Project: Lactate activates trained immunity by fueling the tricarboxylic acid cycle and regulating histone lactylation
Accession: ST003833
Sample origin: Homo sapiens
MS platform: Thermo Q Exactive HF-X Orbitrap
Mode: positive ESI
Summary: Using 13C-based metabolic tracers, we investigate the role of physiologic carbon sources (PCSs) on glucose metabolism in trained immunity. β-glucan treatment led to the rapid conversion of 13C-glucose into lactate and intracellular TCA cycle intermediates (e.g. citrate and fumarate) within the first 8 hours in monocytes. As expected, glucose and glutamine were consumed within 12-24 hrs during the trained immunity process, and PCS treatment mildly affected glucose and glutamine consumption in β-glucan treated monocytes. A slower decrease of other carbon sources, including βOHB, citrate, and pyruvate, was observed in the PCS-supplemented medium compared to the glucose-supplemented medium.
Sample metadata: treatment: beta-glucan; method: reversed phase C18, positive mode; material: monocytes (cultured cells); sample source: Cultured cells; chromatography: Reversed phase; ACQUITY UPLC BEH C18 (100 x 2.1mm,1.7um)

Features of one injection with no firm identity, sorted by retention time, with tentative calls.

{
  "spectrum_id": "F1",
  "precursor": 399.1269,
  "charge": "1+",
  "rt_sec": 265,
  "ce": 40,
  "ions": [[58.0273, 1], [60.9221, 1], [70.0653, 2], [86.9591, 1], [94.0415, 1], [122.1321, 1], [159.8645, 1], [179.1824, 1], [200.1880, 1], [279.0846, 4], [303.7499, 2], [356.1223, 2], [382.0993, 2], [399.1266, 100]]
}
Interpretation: Likely Riboflavin, Cc1cc2nc3c(=O)[nH]c(=O)nc-3n(CC(O)C(O)C(O)CO)c2cc1C (C17H20N4O6, [M+Na]+). Estimated probability 0.78.
Candidates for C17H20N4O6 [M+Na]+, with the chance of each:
Riboflavin, Cc1cc2nc3c(=O)[nH]c(=O)nc-3n(CC(O)C(O)C(O)CO)c2cc1C, p=0.78
something else, p=0.22

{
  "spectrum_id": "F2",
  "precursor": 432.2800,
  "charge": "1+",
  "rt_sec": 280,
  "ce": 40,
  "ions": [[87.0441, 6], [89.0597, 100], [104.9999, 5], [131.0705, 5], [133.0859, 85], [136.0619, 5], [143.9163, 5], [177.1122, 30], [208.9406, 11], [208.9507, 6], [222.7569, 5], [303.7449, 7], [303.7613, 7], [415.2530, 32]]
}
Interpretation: Likely Nonaethylene glycol, OCCOCCOCCOCCOCCOCCOCCOCCOCCO (C18H38O10, [M+NH4]+). Estimated probability 0.86.
Candidates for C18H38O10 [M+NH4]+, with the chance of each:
Nonaethylene glycol, OCCOCCOCCOCCOCCOCCOCCOCCOCCO, p=0.86
something else, p=0.14

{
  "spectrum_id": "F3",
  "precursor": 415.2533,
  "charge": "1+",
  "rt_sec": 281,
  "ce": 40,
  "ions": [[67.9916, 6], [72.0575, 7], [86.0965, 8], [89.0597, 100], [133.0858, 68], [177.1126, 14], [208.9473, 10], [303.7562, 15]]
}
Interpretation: Assigned ions: 177.1126 C8H17O4+, 133.0858 C6H13O3+, 89.0597 C4H9O2+. Likely Nonaethylene glycol, OCCOCCOCCOCCOCCOCCOCCOCCOCCO (C18H38O10, [M+H]+). Estimated probability 0.90.
Candidates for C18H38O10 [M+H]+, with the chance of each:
Nonaethylene glycol, OCCOCCOCCOCCOCCOCCOCCOCCOCCO, p=0.90
something else, p=0.10

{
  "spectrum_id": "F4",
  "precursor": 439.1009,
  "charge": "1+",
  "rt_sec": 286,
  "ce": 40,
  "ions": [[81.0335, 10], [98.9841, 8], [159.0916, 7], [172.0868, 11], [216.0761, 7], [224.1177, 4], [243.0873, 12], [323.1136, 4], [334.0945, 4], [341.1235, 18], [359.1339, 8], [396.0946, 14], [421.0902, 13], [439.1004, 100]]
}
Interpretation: Likely formula C17H19N4O8P ([M+H]+, ion C17H20N4O8P+). Estimated probability 0.86.
Candidates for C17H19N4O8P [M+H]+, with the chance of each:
Cc1cc2nc3c(O)nc(=O)nc-3n(CC(O)C(O)C3COP(=O)(O)O3)c2cc1C, p=0.14
something else, p=0.86

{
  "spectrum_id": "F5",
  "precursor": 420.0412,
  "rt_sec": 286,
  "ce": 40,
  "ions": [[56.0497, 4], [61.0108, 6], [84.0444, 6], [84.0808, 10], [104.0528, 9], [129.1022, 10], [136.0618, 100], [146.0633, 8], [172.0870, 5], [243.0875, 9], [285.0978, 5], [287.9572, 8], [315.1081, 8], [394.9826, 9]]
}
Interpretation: Reads as multiply charged ion. This ion alone may not settle the call. Estimated probability 0.90.

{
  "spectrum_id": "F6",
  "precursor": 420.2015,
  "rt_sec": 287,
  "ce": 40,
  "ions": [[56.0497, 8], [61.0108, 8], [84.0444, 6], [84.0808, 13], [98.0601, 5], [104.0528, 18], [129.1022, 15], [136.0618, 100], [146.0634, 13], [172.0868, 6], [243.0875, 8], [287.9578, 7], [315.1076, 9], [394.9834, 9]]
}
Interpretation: Reads as multiply charged ion. This ion alone may not settle the call. Estimated probability 0.90. The spectrum may be mixed.

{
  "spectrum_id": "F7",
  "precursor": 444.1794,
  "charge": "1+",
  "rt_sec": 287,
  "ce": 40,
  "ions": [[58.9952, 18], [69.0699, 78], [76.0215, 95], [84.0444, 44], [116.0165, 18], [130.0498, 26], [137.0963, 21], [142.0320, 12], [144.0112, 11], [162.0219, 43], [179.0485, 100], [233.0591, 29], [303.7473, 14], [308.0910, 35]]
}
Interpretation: Likely formula C19H29N3O7S ([M+H]+, ion C19H30N3O7S+). Estimated probability 0.78.
Candidates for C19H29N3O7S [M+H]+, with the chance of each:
CCCCC=CC=CC(=O)NC(CCC(=O)NC(CS)C(=O)NCC(=O)O)C(=O)O (in silico), p=0.20
something else, p=0.80

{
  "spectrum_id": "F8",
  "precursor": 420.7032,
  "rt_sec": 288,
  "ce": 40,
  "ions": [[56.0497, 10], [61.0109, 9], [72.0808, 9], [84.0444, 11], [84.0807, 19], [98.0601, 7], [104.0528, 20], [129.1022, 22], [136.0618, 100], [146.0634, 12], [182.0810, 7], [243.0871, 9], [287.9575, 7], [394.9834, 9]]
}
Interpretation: Low-mass fragments fit 136.0618 C5H6N5+, 129.1022 C6H13N2O+, 84.0807 C5H10N+. The spectrum may be mixed.

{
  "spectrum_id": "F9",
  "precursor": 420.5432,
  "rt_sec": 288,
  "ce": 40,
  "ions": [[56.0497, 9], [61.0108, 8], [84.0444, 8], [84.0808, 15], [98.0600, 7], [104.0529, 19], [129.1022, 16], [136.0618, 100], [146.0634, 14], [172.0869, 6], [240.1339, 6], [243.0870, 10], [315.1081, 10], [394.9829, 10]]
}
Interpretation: Low-mass fragments fit 136.0618 C5H6N5+, 129.1022 C6H13N2O+, 84.0808 C5H10N+. The spectrum may be mixed.

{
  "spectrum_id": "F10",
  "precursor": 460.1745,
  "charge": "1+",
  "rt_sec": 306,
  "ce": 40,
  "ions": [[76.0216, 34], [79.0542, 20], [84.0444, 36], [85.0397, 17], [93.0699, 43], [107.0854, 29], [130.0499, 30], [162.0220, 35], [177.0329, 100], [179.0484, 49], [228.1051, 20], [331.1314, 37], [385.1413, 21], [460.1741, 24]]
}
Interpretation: Fragments: 331.1314 C14H23N2O5S+, 93.0699 C7H9+. Tentative composition C19H30N3O8S+. Estimated probability 0.59.
Candidates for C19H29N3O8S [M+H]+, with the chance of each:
CCC=CC=CC(CC(=O)O)SCC(NC(=O)CCC(N)C(=O)O)C(=O)NCC(=O)O (in silico), p=0.18
something else, p=0.82

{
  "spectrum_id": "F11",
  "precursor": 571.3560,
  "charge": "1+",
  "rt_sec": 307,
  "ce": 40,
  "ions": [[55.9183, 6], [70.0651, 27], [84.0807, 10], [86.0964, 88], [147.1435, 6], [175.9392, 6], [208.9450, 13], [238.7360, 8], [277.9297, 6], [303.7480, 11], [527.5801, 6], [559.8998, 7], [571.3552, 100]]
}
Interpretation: Low-mass fragments fit 86.0964 C5H12N+, 84.0807 C5H10N+, 70.0651 C4H8N+.

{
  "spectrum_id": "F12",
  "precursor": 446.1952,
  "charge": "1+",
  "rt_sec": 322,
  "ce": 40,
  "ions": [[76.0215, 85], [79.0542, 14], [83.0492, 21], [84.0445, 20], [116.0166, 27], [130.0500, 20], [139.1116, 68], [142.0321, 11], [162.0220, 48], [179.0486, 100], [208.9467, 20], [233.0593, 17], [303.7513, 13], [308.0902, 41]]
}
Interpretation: Fragment formulas: 308.0902 C10H18N3O6S+, 162.0220 C5H8NO3S+, 139.1116 C9H15O+, 76.0215 C2H6NS+. Likely formula C19H31N3O7S ([M+H]+, ion C19H32N3O7S+). Likely class: Carboxylic acids and derivatives. Estimated probability 0.80.
Candidates, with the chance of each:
GSHNA, CCCCCC1OC(O)CC1SCC(NC(=O)CCC(N)C(=O)O)C(=O)NCC(=O)O as [M+H-H2O]+, p=0.06
CCCCC=CC(CC=O)SCC(NC(=O)CCC(N)C(=O)O)C(=O)NCC(=O)O as [M+H]+, p=0.04
4-hydroxynonenal glutathione, CCCCCC(O)C(CC=O)SCC(NC(=O)CCC(N)C(=O)O)C(=O)NCC(=O)O as [M+H-H2O]+, p=0.03
something else, p=0.87

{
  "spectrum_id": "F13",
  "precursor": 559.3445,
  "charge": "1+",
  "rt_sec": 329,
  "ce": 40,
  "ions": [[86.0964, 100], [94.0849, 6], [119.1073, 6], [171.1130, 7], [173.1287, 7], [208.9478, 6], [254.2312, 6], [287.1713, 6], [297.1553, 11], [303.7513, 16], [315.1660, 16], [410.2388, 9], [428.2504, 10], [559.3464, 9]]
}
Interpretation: Formula candidates: C23H52N4O9P+ (score 0.26, explains 69%); C25H47N6O8+ (score 0.19, explains 65%). Low-mass fragments fit 173.1287 C8H17N2O2+, 171.1130 C8H15N2O2+, 86.0964 C5H12N+.

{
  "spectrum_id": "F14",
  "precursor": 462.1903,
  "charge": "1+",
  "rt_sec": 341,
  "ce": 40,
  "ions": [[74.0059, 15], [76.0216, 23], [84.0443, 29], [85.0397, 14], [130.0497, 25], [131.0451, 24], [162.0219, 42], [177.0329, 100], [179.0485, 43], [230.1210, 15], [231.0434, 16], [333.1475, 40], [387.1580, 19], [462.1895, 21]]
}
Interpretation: Likely formula C19H31N3O8S ([M+H]+, ion C19H32N3O8S+). Likely class: Carboxylic acids and derivatives. Estimated probability 0.85.

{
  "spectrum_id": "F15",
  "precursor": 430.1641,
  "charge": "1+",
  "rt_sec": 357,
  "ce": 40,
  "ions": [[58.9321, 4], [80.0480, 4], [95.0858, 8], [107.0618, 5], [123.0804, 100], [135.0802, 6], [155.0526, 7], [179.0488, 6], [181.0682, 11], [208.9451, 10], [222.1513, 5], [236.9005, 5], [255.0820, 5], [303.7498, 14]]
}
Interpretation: Low-mass fragments fit 135.0802 C9H11O+, 123.0804 C8H11O+, 95.0858 C7H11+.

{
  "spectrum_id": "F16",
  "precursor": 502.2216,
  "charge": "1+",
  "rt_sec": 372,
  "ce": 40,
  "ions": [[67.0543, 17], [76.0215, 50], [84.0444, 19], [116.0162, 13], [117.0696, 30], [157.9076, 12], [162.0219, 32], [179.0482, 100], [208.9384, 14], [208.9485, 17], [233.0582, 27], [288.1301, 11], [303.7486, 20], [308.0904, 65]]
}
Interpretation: Tentative composition C22H36N3O8S+. This ion alone may not settle the call. Estimated probability 0.83.

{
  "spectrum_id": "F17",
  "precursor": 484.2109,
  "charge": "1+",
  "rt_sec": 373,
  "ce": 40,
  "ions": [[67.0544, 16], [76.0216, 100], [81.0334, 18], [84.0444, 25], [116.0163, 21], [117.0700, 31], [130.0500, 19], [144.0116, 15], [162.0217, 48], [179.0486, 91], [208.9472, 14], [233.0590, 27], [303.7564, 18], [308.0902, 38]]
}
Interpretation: Peaks explained: 308.0902 C10H18N3O6S+, 162.0217 C5H8NO3S+, 117.0700 C9H9+, 116.0163 C4H6NOS+, 84.0444 C4H6NO+, 76.0216 C2H6NS+. Tentatively CCCCCC=CC=CC=CC(=O)NC(CCC(=O)NC(CS)C(=O)NCC(=O)O)C(=O)O or a related isomer (C22H33N3O7S, [M+H]+). Likely class: Carboxylic acids and derivatives. Estimated probability 0.58.
Candidates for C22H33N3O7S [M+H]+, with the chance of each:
CCCCCC=CC=CC=CC(=O)NC(CCC(=O)NC(CS)C(=O)NCC(=O)O)C(=O)O, p=0.31
something else, p=0.69

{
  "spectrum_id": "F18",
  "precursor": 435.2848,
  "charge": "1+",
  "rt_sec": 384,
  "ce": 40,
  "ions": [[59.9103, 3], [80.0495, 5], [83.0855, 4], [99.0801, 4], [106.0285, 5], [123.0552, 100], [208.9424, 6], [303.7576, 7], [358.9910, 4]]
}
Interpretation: Main product ions: 123.0552 C6H7N2O+, 106.0285 C6H4NO+, 83.0855 C6H11+, 80.0495 C5H6N+. Tentative composition C24H39N2O5+. Estimated probability 0.56.

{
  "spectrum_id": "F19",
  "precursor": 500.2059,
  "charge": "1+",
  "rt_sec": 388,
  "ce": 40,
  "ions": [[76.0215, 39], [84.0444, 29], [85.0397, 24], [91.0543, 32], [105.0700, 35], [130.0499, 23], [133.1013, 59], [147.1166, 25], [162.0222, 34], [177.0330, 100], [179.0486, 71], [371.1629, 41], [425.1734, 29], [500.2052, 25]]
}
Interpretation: Fragment formulas: 371.1629 C17H27N2O5S+, 133.1013 C10H13+, 76.0215 C2H6NS+. Tentative composition C22H34N3O8S+. Likely class: Carboxylic acids and derivatives. Estimated probability 0.56.
Candidates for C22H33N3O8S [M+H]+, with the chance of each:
CCCC=CC=CC=CC(CC(=O)O)SCC(NC(=O)CCC(N)C(=O)O)C(=O)NCC(=O)O (in silico), p=0.11
something else, p=0.89

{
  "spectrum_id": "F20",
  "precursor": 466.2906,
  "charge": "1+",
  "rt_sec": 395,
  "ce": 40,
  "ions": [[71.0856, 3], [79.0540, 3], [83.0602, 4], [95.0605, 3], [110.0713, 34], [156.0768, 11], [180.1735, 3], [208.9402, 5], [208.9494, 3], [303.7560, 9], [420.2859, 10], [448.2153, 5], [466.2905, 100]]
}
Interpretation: Formula candidates: C24H40N3O6+ (score 0.77, explains 64%). If right, neutral C24H39N3O6, [M+H]+. Neutral losses: CH2O2 to 420.2859. Low-mass fragments fit 156.0768 C6H10N3O2+, 110.0713 C5H8N3+, 83.0602 C4H7N2+.

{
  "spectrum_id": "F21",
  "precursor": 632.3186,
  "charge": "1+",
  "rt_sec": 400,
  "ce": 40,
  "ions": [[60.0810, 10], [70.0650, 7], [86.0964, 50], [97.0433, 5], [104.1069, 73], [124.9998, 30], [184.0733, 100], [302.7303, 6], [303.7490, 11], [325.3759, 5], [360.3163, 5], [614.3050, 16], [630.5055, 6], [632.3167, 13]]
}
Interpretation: Formula candidates: C28H52NNaO11P+ (score 0.14, explains 72%). Low-mass fragments fit 104.1069 C5H14NO+, 86.0964 C5H12N+, 60.0810 C3H10N+.

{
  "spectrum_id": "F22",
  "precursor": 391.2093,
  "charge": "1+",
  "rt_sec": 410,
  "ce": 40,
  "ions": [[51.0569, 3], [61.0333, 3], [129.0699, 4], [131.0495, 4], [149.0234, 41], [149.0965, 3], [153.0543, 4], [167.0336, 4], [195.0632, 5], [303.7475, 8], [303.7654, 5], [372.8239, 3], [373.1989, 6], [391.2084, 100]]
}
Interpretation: Tentative composition C20H32NaO6+. Estimated probability 0.74.

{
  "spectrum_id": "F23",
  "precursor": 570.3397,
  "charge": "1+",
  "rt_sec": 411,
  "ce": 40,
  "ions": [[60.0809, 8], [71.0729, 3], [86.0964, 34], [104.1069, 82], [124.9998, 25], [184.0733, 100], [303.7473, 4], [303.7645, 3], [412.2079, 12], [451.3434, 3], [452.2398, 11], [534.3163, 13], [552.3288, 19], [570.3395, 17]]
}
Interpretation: A weak lead: LPC 18:1;O3, C26H52NO10P, [M+H]+. Estimated probability 0.93.

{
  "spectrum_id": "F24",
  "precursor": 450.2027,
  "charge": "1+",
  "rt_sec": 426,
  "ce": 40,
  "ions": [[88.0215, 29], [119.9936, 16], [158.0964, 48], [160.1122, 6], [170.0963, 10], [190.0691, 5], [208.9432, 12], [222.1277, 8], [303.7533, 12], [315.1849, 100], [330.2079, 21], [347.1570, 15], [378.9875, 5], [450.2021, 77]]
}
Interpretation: Formula candidates: C26H32N3S2+ (score 0.66, explains 72%); C20H33N3NaO5S+ (score 0.27, explains 79%). Low-mass fragments fit 170.0963 C12H12N+, 160.1122 C11H14N+, 158.0964 C11H12N+.

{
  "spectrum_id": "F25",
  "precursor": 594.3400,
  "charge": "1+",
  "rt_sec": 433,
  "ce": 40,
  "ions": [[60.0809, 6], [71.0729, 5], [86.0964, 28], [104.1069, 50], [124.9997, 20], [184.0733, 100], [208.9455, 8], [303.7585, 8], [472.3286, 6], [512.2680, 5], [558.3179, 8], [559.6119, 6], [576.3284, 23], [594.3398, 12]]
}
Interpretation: Formula candidates: C28H53NO10P+ (score 0.59, explains 72%). If right, neutral C28H52NO10P, [M+H]+. Neutral losses: H2O to 576.3284. Low-mass fragments fit 104.1069 C5H14NO+, 86.0964 C5H12N+, 60.0809 C3H10N+.

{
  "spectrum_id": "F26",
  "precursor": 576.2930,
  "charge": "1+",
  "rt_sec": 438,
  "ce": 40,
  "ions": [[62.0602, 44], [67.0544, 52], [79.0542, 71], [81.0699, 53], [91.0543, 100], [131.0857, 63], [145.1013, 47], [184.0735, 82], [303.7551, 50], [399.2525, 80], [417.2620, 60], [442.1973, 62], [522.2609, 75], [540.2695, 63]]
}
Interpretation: Formula candidates: C27H47NO10P+ (score 0.74, explains 90%). If right, neutral C27H46NO10P, [M+H]+. If C27H47NO10P+: fragments: 522.2609 C27H41NO7P+, 399.2525 C25H35O4+, 91.0543 C7H7+. Neutral losses: 3 H2O to 522.2609.

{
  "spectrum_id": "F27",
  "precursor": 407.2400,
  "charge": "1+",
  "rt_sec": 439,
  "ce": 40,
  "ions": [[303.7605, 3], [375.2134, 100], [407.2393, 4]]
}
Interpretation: Neutral losses: CH4O to 375.2134.

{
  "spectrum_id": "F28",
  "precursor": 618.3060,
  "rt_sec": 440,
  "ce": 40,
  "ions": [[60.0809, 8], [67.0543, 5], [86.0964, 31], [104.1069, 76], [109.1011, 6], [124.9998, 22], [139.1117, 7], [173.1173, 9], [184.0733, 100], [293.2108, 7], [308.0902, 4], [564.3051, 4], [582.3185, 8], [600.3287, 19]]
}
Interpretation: Low-mass fragments fit 173.1173 C9H17O3+, 104.1069 C5H14NO+, 86.0964 C5H12N+. The spectrum may be mixed.

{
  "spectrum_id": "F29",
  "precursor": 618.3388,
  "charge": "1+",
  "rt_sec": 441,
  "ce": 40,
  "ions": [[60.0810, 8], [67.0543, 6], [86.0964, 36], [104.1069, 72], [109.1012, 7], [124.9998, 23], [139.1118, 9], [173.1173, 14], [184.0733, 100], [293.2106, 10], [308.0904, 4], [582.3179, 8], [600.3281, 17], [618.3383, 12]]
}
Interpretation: Fragment formulas: 124.9998 C2H6O4P+, 104.1069 C5H14NO+, 86.0964 C5H12N+. Likely formula C30H52NO10P ([M+H]+, ion C30H53NO10P+). Likely class: Glycerophospholipids. Estimated probability 0.73.
